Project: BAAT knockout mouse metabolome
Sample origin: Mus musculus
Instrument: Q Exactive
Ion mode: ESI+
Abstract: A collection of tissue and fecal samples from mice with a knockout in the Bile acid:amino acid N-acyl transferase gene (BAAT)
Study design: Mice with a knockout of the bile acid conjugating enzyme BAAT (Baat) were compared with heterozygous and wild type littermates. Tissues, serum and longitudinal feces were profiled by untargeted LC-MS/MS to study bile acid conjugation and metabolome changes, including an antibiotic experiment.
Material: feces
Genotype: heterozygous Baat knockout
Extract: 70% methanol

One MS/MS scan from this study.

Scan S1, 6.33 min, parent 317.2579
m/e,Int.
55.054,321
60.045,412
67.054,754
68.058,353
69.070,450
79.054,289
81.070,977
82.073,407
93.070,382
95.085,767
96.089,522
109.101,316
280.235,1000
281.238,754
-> Losses from the precursor: 2 H2O to 281.238. Low-mass fragments fit 109.101 C8H13+, 95.085 C7H11+, 93.070 C7H9+, 81.070 C6H9+, 79.054 C6H7+, 69.070 C5H9+, 67.054 C5H7+, 60.045 C2H6NO+, 55.054 C4H7+.
